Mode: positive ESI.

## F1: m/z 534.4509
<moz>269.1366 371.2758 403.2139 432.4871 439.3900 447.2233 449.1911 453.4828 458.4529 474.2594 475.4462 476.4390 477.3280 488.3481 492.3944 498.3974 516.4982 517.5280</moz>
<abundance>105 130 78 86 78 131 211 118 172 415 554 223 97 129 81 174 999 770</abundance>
Tentative composition C33H60NO4+. This scan alone may not settle the call. Eluted at 81.6 min.

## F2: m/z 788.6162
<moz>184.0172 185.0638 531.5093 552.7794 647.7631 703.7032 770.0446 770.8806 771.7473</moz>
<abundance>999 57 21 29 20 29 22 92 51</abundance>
Tentative composition C44H87NO8P+. This scan alone may not settle the call. Eluted at 81.6 min.

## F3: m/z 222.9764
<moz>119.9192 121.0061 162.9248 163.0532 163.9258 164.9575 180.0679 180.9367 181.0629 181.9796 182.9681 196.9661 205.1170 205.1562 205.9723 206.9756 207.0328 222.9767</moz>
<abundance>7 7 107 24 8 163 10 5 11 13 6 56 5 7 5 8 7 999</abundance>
Reads as inorganic or metal-containing ion. Estimated probability 0.80. Eluted at 81.7 min.

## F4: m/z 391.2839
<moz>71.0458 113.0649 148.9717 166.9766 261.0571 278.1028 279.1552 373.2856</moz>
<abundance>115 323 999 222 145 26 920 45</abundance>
Tentative composition C24H39O4+. Some main peaks are unassigned, so the spectrum may be mixed. Eluted at 81.7 min.

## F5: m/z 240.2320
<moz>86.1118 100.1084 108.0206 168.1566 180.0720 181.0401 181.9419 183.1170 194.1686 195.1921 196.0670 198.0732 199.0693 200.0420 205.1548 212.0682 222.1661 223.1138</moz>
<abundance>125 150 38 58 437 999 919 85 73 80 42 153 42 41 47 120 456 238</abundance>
Tentative composition C15H30NO+. Some main peaks are unassigned, so the spectrum may be mixed. Eluted at 81.8 min.

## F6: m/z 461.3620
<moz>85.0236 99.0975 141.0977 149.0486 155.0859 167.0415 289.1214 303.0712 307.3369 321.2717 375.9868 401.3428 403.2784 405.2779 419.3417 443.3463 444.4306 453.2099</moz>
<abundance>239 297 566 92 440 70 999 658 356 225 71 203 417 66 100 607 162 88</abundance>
Tentative composition C29H49O4+. Some main peaks are unassigned, so the spectrum may be mixed. Eluted at 81.8 min.

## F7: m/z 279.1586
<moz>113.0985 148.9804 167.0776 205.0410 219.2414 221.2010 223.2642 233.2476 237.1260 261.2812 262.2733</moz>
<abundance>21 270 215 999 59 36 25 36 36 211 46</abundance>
The ion is C16H23O4+. This scan alone may not settle the call. Some main peaks are unassigned, so the spectrum may be mixed. Eluted at 81.9 min.

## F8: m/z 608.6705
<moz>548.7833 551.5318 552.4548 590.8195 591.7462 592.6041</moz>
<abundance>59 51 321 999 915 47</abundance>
Reads as inorganic or metal-containing ion. Estimated probability 0.80. Eluted at 81.9 min.

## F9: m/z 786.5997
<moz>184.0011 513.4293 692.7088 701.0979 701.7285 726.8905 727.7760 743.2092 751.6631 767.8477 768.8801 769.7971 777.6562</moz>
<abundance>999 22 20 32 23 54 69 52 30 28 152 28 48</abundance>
<label>"C3H7NO6P+" "" "" "" "" "" "" "" "" "" "" "" ""</label>
Tentative composition C44H85NO8P+. Class: Glycerophospholipids. Estimated probability 0.75. Eluted at 82.0 min.

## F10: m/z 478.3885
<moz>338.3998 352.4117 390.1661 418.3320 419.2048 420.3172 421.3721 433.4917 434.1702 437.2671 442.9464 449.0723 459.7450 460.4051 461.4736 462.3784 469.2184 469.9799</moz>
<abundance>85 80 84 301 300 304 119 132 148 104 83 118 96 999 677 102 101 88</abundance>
Tentative composition C29H52NO4+. Some main peaks are unassigned, so the spectrum may be mixed. Eluted at 82.0 min.

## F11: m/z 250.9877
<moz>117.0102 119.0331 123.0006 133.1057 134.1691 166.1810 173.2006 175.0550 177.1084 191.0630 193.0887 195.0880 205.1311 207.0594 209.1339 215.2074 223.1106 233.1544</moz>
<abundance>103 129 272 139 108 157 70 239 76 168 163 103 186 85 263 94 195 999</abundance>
Reads as inorganic or metal-containing ion. This scan alone may not settle the call. Estimated probability 0.78. Eluted at 82.1 min.

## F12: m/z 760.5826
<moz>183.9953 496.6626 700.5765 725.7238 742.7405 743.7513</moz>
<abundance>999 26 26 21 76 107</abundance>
C42H83NO8P+; most likely C42H82NO8P as [M+H]+. No structure assigned. Class: Glycerophospholipids. Estimated probability 0.89. Eluted at 82.2 min.

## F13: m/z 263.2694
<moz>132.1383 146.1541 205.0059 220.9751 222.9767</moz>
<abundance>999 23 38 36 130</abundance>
<label>"C7H18NO+" "" "" "" ""</label>
Tentative composition C14H35N2O2+. Estimated probability 0.81. Eluted at 82.3 min.

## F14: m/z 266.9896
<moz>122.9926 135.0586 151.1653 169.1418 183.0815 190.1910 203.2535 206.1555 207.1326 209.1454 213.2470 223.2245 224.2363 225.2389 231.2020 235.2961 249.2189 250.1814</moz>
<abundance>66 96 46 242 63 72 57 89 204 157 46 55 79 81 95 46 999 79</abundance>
Reads as inorganic or metal-containing ion. This scan alone may not settle the call. Estimated probability 0.78. Eluted at 82.3 min.

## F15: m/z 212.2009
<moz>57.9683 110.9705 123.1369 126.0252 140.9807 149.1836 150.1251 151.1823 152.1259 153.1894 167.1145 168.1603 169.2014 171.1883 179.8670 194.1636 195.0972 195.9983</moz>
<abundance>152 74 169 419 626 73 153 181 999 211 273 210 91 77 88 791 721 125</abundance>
The ion is C13H26NO+. This scan alone may not settle the call. Some main peaks are unassigned, so the spectrum may be mixed. Eluted at 82.5 min.

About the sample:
Source: Homo sapiens
MS platform: LTQ Orbitrap Velos
Method: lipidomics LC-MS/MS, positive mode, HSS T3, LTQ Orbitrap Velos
Material: primary lung fibroblasts
Time: 36 h
Treatment: icMERS-CoV infection
Project: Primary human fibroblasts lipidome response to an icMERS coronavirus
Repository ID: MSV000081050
